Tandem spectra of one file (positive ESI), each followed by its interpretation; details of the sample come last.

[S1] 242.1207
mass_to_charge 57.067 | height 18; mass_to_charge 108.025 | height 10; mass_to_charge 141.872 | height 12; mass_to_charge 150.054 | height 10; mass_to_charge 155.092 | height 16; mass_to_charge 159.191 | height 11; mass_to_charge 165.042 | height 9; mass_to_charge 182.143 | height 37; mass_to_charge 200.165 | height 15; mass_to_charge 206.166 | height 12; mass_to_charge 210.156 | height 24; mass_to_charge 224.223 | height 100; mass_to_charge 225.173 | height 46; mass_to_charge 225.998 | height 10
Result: Best ion formula, uncertain: C12H20NO2S+. This scan alone may not settle the call. Some main peaks are unassigned, so the spectrum may be mixed. Retention time: 3.2 min.

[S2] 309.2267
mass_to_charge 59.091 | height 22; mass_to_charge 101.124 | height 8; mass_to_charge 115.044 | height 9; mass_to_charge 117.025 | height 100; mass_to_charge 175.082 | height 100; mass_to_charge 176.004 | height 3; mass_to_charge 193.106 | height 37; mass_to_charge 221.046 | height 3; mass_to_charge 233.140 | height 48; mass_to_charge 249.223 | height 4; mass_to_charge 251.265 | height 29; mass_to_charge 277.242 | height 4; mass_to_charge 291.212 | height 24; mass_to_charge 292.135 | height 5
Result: Composition C15H33O6+; not identified further. This scan alone may not settle the call. Some main peaks are unassigned, so the spectrum may be mixed. Retention time: 3.0 min.

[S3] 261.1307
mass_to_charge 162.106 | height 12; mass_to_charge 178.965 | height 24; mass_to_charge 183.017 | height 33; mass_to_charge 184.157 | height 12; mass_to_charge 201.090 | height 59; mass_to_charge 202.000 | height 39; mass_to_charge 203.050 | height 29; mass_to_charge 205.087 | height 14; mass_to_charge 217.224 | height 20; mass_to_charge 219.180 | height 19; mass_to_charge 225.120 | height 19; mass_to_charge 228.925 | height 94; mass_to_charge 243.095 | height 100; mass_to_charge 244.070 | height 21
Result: Best ion formula, uncertain: C10H22NaO6+. This ion alone may not settle the call. Some main peaks are unassigned, so the spectrum may be mixed. Retention time: 2.5 min.

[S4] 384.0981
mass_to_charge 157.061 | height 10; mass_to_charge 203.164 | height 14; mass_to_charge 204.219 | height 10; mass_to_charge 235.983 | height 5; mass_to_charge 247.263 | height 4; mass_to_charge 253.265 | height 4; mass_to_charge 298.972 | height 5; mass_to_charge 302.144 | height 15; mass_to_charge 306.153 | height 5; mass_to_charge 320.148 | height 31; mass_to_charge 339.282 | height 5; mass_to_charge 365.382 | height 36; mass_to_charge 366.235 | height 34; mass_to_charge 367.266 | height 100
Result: Composition C17H19N3NaO4S+; not identified further. This scan alone may not settle the call. Retention time: 3.0 min.

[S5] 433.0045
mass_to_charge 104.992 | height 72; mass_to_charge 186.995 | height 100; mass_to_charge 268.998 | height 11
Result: Probably not a sample metabolite as such: salt cluster ion, C10H15O10Na6+. Retention time: 2.6 min.

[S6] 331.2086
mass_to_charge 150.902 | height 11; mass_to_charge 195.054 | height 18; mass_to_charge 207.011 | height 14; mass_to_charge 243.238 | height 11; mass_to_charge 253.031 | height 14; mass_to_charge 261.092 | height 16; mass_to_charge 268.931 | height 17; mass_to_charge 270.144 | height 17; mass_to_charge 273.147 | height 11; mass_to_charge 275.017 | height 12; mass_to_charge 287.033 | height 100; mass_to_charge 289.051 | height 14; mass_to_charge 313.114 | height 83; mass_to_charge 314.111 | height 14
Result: Composition C15H32NaO6+; not identified further. This ion alone may not settle the call. Retention time: 3.0 min.

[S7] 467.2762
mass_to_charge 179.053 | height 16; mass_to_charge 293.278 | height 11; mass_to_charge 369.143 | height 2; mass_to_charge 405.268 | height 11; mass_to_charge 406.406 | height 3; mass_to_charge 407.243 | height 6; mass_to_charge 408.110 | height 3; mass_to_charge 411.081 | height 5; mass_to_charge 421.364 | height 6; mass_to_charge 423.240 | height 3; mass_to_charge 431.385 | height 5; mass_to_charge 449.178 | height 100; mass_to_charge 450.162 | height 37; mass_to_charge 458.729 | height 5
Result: Composition C27H40NaO5+; not identified further. This ion alone may not settle the call. Some main peaks are unassigned, so the spectrum may be mixed. Retention time: 3.7 min.

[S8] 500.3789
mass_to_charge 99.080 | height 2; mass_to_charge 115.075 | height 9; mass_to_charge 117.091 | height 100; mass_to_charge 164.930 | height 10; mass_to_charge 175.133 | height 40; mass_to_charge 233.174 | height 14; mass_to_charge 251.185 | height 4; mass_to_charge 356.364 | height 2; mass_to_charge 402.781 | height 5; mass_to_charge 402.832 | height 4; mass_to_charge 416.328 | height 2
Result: Likely PPG (8), CC(O)COC(C)COC(C)COC(C)COC(C)COC(C)COC(C)COC(C)CO (C24H50O9, [M+NH4]+). Class: Organooxygen compounds. Retention time: 3.4 min.
Peak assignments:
- 115.075 = C6H11O2+
- 117.091 = C6H13O2+
- 175.133 = C9H19O3+
- 233.174 = C12H25O4+
Possible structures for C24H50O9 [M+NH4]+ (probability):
- PPG (8), CC(O)COC(C)COC(C)COC(C)COC(C)COC(C)COC(C)COC(C)CO: 0.78
- not listed: 0.22

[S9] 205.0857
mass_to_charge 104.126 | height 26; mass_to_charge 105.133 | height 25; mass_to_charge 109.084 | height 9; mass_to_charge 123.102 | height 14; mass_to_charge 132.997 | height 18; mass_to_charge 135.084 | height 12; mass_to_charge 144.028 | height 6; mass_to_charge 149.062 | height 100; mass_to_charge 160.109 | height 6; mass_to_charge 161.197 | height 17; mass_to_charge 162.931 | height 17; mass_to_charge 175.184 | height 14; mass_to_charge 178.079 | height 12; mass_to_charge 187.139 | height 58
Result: Best ion formula, uncertain: C12H13O3+. This scan alone may not settle the call. Some main peaks are unassigned, so the spectrum may be mixed. Retention time: 3.3 min.

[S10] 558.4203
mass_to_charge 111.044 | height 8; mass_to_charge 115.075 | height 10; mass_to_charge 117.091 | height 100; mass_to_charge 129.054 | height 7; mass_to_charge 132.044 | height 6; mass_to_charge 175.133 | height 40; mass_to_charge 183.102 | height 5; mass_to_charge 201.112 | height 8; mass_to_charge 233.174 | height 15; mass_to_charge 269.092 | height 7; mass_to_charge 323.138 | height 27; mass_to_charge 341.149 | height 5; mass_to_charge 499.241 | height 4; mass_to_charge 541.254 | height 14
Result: [M+NH4]+ of C27H56O10; best candidate, uncertain: PPG (9), CC(O)COC(C)COC(C)COC(C)COC(C)COC(C)COC(C)COC(C)COC(C)CO. Class: Organooxygen compounds. Retention time: 3.6 min.
Peak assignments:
- 111.044 = C6H7O2+
- 115.075 = C6H11O2+
- 117.091 = C6H13O2+
- 129.054 = C6H9O3+
- 175.133 = C9H19O3+
- 183.102 = C10H15O3+
- 201.112 = C10H17O4+
- 233.174 = C12H25O4+
Possible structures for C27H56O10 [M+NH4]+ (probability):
- PPG (9), CC(O)COC(C)COC(C)COC(C)COC(C)COC(C)COC(C)COC(C)COC(C)CO: 0.63
- not listed: 0.37

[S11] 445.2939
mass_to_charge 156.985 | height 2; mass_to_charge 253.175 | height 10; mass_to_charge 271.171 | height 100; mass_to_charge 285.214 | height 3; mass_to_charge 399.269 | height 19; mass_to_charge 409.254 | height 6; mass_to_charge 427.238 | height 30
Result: Composition C27H41O5+; not identified further. This scan alone may not settle the call. Retention time: 3.7 min.

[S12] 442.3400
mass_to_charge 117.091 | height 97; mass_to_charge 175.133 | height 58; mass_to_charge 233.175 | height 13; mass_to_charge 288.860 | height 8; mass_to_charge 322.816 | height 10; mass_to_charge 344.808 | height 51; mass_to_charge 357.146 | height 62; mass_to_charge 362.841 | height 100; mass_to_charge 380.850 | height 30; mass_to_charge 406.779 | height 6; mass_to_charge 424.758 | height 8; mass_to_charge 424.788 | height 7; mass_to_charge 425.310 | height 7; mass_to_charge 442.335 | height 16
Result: By mass alone: 117.091 C6H13O2+. Retention time: 3.2 min.

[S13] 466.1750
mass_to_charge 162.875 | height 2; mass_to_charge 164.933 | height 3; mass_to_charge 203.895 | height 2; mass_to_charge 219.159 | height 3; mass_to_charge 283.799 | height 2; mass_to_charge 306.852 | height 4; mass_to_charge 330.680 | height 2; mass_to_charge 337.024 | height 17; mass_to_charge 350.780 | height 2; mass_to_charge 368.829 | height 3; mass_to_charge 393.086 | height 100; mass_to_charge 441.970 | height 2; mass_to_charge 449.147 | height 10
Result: Ranked ion formulas (unconfirmed): C28H24N3O4+, score 0.79. The first would be C28H23N3O4 as [M+H]+. If C28H24N3O4+: assigned ions: 449.147 C28H21N2O4+, 393.086 C24H13N2O4+. Retention time: 3.1 min.

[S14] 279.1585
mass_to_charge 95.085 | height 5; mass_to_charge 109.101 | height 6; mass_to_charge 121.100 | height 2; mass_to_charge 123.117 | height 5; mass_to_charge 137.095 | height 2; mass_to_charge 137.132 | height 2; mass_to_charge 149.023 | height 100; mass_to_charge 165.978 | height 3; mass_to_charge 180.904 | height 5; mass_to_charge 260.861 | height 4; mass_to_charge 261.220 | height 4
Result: Tentatively Dibutyl phthalate, CCCCOC(=O)c1ccccc1C(=O)OCCCC or a related isomer (C16H22O4, [M+H]+). Class: Benzene and substituted derivatives. Retention time: 3.7 min.
Peak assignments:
- 95.085 = C7H11+
- 109.101 = C8H13+
- 123.117 = C9H15+
- 149.023 = C8H5O3+
Possible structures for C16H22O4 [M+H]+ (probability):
- Dibutyl phthalate, CCCCOC(=O)c1ccccc1C(=O)OCCCC: 0.50
- Diisobutyl phthalate, CC(C)COC(=O)c1ccccc1C(=O)OCC(C)C: 0.07
- MEHP, CCCCC(CC)COC(=O)c1ccccc1C(=O)O: 0.05
- not listed: 0.38

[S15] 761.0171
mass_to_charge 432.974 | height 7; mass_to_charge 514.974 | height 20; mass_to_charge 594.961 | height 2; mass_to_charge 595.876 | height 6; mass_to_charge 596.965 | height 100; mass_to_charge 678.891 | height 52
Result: Probably not a sample metabolite as such: salt cluster ion, C18H27O18Na10+. This scan alone may not settle the call. Retention time: 2.7 min.

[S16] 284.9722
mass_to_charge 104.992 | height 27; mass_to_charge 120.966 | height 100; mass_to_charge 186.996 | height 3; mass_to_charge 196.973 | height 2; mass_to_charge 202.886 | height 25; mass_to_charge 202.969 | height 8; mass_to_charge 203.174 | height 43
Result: Probably not a sample metabolite as such: salt cluster ion, C6H9O6Na3K+. Retention time: 2.8 min.

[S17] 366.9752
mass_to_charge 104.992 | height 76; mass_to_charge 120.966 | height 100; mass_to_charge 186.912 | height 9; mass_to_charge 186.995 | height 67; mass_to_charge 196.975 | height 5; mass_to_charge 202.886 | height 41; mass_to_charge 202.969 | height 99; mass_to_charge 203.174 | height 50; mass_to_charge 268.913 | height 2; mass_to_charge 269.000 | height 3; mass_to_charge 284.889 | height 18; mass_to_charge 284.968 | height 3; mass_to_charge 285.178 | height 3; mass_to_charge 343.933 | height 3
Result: Probably not a sample metabolite as such: salt cluster ion, C8H12O8Na4K+. Retention time: 2.7 min.

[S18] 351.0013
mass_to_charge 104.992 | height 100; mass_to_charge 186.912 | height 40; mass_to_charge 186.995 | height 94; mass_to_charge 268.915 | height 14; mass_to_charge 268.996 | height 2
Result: Probably not a sample metabolite as such: salt cluster ion, C8H12O8Na5+. Retention time: 2.8 min.

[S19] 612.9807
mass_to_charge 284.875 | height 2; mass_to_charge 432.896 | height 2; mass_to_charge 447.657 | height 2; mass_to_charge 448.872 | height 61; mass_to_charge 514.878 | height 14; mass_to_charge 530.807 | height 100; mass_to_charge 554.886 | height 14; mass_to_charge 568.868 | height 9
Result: Likely inorganic or metal-containing ion. Retention time: 2.7 min.

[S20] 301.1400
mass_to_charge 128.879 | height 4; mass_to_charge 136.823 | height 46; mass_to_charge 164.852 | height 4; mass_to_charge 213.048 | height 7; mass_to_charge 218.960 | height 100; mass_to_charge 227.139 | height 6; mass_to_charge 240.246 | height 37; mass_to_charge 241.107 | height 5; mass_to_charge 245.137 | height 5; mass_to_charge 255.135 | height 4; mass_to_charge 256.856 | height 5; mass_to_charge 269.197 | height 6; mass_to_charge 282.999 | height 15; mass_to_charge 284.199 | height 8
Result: Best ion formula, uncertain: C16H22NaO4+. This scan alone may not settle the call. Some main peaks are unassigned, so the spectrum may be mixed. Retention time: 2.9 min.

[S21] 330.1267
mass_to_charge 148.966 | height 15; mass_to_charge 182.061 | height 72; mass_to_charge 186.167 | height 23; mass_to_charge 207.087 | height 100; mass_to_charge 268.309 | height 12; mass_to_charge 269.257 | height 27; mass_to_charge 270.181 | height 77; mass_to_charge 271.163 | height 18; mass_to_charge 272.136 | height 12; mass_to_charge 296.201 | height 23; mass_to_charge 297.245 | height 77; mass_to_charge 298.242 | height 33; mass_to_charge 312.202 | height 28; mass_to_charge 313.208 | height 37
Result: Composition C17H20N3O2S+; not identified further. This scan alone may not settle the call. Retention time: 3.3 min.

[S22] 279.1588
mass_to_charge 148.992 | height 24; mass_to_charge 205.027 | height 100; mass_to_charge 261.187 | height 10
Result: Best ion formula, uncertain: C16H23O4+. This scan alone may not settle the call. Some main peaks are unassigned, so the spectrum may be mixed. Retention time: 3.1 min.

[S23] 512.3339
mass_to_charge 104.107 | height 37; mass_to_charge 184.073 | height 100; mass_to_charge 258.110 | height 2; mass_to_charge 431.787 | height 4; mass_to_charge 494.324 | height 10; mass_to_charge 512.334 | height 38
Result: Tentatively the lipid LPC 16:0;O (C24H50NO8P, [M+H]+). Retention time: 3.6 min.
Peak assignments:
- 104.107 = C5H14NO+
- 184.073 = C5H15NO4P+
- 494.324 = C24H49NO7P+
- 512.334 = C24H51NO8P+ precursor

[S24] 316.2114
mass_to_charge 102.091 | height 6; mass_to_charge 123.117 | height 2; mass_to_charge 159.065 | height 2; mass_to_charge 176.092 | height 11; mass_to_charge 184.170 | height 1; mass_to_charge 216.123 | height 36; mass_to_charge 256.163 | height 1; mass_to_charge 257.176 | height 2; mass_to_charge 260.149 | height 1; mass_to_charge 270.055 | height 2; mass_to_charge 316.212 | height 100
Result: [M+H]+ of C16H29NO5; best candidate, uncertain: COC(=O)CCC(=O)OCCN1C(C)(C)CC(O)CC1(C)C. Retention time: 3.1 min.
Peak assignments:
- 102.091 = C5H12NO+
- 123.117 = C9H15+
- 159.065 = C7H11O4+
- 176.092 = C7H14NO4+
- 216.123 = C10H18NO4+
- 260.149 = C12H22NO5+
- 316.212 = C16H30NO5+ precursor
Possible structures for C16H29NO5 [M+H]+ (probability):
- COC(=O)CCC(=O)OCCN1C(C)(C)CC(O)CC1(C)C: 0.64
- C=C(CC(=O)OC)OOCCN1C(C)(C)CC(O)CC1(C)C: 0.06
- COC(=O)CCC(=O)OCCN1C(C)(C)CCC(O)C1(C)C: 0.03
- not listed: 0.27

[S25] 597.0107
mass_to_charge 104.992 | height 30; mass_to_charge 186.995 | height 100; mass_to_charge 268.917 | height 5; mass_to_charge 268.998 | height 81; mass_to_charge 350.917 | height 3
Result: Probably not a sample metabolite as such: salt cluster ion, C14H21O14Na8+. Retention time: 2.7 min.

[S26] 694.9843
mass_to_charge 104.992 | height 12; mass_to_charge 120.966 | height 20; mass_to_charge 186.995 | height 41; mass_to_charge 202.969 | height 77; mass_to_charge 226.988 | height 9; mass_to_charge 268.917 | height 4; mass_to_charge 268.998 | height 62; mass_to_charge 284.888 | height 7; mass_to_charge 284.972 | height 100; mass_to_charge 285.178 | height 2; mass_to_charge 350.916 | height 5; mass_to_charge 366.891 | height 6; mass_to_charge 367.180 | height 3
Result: Likely inorganic or metal-containing ion. Retention time: 2.8 min.

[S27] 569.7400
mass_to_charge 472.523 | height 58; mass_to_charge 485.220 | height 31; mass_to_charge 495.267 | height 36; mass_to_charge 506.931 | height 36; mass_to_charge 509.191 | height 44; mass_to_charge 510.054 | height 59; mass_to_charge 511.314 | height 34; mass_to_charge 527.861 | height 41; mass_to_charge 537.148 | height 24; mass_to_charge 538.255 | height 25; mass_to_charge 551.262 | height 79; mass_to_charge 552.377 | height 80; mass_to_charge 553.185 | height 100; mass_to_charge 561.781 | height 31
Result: Likely inorganic or metal-containing ion. This scan alone may not settle the call. Retention time: 3.4 min.

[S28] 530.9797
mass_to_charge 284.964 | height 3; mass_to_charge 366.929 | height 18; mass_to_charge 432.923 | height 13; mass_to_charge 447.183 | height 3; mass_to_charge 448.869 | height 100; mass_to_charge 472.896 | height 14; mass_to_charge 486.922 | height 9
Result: Likely inorganic or metal-containing ion. Retention time: 2.7 min.

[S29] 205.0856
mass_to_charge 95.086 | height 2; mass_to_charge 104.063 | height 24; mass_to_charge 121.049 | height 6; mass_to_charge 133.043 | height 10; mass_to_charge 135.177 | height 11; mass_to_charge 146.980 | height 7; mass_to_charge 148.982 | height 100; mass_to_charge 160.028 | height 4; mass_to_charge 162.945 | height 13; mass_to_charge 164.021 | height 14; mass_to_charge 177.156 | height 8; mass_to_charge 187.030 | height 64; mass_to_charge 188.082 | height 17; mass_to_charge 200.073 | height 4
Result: Best ion formula, uncertain: C12H13O3+. This scan alone may not settle the call. Some main peaks are unassigned, so the spectrum may be mixed. Retention time: 3.7 min.

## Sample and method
Source: Homo sapiens
Acquired on: LTQ Velos ETD
Method: LC-MS/MS lipidomics, positive mode
Material: blood plasma
Clinical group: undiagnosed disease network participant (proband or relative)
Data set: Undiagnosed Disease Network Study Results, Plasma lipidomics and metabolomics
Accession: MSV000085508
